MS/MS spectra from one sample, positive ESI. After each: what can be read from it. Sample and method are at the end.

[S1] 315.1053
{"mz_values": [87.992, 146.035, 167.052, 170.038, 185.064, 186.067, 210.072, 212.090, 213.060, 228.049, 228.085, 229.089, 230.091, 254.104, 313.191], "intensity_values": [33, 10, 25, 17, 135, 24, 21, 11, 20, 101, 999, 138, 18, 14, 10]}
Unassigned. It comes off at 3.9 min.

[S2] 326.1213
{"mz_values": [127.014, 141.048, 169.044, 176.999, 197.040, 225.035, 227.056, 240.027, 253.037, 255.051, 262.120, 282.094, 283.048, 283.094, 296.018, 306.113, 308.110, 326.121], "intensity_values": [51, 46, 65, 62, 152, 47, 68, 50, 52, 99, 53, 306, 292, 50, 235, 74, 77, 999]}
Mass differences fit H2O to 308.110. It comes off at 3.8 min.

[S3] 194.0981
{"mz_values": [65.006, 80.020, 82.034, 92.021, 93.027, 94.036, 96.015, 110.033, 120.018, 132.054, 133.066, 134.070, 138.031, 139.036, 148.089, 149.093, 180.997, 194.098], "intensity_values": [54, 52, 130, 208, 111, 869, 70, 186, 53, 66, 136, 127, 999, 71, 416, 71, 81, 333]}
Unknown. It comes off at 3.3 min.

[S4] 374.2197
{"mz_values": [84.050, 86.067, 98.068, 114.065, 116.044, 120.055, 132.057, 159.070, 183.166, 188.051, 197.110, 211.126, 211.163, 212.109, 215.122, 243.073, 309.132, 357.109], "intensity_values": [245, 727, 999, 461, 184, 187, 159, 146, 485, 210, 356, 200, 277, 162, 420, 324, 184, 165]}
Low-mass fragments fit 120.055 C6H6N3+, 114.065 C4H8N3O+. It comes off at 2.7 min.

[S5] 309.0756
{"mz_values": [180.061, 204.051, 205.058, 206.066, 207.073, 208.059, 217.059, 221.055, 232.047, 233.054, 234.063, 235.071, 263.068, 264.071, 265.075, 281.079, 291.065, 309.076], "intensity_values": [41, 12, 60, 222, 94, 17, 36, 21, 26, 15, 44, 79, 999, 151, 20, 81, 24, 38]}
Best ion formula, uncertain: C18H13O5+. This scan alone may not settle the call. It comes off at 3.5 min.

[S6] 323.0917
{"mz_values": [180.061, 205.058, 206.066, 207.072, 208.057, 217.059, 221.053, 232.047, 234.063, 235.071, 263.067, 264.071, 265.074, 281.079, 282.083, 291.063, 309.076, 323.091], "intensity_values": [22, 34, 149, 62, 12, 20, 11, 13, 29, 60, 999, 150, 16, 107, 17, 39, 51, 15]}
The ion is C19H15O5+. Much of the strong signal is not assigned to this ion. It comes off at 4.0 min.

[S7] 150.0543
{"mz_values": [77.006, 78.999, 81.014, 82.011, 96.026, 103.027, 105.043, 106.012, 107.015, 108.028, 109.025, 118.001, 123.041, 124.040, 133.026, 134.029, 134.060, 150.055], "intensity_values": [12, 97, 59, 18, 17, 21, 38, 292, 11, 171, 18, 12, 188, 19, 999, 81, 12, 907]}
Best ion formula, uncertain: C8H8NO2+. It comes off at 2.9 min.

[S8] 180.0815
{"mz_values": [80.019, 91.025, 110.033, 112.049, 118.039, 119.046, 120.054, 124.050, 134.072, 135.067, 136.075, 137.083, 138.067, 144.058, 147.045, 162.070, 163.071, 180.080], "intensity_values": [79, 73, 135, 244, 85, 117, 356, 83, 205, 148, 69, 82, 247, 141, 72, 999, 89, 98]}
Mass differences fit H2O to 162.070. It comes off at 2.6 min.

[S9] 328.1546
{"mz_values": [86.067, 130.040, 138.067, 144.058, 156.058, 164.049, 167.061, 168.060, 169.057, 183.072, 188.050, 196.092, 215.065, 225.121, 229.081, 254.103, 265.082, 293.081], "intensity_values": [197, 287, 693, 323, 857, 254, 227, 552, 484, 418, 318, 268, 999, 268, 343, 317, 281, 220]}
Best ion formula, uncertain: C19H22NO4+. Much of the strong signal is not assigned to this ion. It comes off at 3.2 min.

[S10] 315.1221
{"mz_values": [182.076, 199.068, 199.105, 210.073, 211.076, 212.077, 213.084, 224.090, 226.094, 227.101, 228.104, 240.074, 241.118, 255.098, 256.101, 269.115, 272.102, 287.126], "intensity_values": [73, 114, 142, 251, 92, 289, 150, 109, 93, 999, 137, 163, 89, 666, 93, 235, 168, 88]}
Best ion formula, uncertain: C18H19O5+. This scan alone may not settle the call. Much of the strong signal is not assigned to this ion. It comes off at 3.7 min.

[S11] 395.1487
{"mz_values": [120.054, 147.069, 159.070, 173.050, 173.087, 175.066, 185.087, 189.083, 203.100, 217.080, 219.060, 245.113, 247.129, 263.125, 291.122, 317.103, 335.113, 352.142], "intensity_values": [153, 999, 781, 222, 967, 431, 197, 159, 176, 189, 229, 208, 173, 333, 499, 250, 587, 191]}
Mass differences fit HNCO to 352.142, C6H6 to 317.103. It comes off at 2.8 min.

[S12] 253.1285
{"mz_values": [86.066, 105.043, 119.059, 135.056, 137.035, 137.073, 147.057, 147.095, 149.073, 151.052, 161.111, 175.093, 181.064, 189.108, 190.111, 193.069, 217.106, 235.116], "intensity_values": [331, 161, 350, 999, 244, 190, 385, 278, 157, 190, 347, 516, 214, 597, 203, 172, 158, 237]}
Mass differences fit 2 H2O to 217.106. It comes off at 4.1 min.

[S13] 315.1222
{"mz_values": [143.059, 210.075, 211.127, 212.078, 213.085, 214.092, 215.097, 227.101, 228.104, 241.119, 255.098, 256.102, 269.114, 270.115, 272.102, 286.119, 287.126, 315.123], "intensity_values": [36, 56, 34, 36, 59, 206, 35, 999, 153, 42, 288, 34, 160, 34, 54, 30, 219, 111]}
Best ion formula, uncertain: C18H19O5+. This scan alone may not settle the call. Much of the strong signal is not assigned to this ion. It comes off at 3.3 min.

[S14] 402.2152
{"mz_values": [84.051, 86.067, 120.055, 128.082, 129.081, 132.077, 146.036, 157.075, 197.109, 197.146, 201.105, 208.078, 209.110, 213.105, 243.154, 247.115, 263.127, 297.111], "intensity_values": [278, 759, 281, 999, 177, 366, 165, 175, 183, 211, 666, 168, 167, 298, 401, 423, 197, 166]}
Low-mass fragments fit 128.082 C5H10N3O+, 120.055 C6H6N3+. It comes off at 3.2 min.

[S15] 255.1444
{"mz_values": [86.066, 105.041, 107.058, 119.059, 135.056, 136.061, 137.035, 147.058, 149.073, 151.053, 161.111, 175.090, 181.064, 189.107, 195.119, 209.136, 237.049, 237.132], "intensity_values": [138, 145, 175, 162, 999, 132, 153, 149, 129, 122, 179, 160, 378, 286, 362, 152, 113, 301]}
Unassigned. It comes off at 4.0 min.

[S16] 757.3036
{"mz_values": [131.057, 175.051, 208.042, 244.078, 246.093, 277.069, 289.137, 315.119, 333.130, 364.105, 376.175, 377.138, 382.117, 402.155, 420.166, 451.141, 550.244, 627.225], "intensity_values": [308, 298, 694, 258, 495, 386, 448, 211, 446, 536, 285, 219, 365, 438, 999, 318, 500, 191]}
Ranked ion formulas (unconfirmed): C26H53N4O19S+ (100% of fragment height). Assuming C26H53N4O19S+: fragment formulas: 451.141 C13H27N2O15+, 420.166 C13H30N3O10S+, 364.105 C14H22NO8S+, 289.137 C16H21N2OS+, 246.093 C5H16N3O8+, 208.042 C10H10NO2S+, 175.051 C9H7N2O2+. It comes off at 2.6 min.

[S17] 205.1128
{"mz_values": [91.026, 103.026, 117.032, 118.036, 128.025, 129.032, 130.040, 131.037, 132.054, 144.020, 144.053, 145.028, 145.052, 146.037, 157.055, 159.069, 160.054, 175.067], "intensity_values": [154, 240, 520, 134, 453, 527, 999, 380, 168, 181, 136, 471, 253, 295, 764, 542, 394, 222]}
Mass differences fit C2H7N to 160.054. It comes off at 3.2 min.

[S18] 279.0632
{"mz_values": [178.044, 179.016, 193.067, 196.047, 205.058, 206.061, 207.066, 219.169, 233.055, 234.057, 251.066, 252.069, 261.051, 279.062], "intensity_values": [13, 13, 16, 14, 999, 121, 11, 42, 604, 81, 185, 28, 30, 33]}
Ranked ion formulas (unconfirmed): C12H11N2O6+ (66% of fragment height). If right, neutral C12H10N2O6, [M+H]+. Assuming C12H11N2O6+: peaks explained: 251.066 C11H11N2O5+, 233.055 C11H9N2O4+. It comes off at 3.8 min.

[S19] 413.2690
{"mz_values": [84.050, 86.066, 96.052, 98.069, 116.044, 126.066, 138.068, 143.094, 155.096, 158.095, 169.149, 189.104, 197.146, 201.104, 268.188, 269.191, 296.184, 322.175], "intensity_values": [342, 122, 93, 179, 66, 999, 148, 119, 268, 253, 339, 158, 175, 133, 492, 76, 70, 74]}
Low-mass fragments fit 126.066 C5H8N3O+. It comes off at 2.7 min.

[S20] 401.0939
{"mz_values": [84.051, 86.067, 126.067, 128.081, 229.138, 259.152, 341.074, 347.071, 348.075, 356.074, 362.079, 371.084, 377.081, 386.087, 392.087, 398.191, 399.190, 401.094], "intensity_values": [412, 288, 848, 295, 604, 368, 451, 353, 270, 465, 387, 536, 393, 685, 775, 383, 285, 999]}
Mass differences fit CH2O to 371.084. Low-mass fragments fit 128.081 C5H10N3O+. It comes off at 2.1 min.

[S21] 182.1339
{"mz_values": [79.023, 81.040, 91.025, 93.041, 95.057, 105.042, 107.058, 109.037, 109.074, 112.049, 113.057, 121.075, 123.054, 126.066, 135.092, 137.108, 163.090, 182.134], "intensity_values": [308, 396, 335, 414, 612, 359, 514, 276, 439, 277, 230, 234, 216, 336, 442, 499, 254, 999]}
Unassigned. It comes off at 3.9 min.

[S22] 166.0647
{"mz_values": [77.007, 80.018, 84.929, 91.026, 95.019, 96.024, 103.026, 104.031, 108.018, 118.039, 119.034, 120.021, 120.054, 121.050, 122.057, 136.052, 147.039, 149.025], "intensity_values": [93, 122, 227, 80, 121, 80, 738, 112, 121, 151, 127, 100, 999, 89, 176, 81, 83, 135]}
Not annotated. It comes off at 2.1 min.

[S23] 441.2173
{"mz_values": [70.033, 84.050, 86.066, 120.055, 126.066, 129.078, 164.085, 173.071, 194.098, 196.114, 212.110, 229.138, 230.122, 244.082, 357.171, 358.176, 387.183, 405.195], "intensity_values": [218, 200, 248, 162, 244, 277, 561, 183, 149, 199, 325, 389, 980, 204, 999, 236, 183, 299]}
Mass differences fit 2 H2O to 405.195, 3 H2O to 387.183. Low-mass fragments fit 126.066 C5H8N3O+, 120.055 C6H6N3+. It comes off at 2.6 min.

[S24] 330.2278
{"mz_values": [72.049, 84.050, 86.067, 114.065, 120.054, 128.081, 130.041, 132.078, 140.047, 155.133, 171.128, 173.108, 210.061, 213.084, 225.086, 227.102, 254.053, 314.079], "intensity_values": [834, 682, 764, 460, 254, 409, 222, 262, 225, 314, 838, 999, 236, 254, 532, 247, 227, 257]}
Best ion formula, uncertain: C17H32NO5+. This spectrum alone may not be enough to confirm it. Much of the strong signal is not assigned to this ion. It comes off at 2.7 min.

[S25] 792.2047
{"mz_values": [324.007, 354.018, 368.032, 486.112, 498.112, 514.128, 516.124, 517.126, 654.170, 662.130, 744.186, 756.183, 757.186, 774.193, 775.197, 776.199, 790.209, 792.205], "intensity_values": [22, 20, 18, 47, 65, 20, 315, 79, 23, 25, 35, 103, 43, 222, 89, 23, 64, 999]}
Mass differences fit H2O to 774.193, 2 H2O to 756.183. It comes off at 2.4 min.

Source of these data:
Source: Amycolatopsis sp. AA4
MS platform: impact HD
Genome: CP024894
Method: C18 reversed phase, positive ESI, Q-TOF (impact HD)
Time: 4 days
Medium: ISP2 agar
Extract: 50% methanol in water
Strain: AA4
Data set: Amycolatopsis sp AA4 - small dataset
Keywords: Amycolatopsis, Actinobacteria
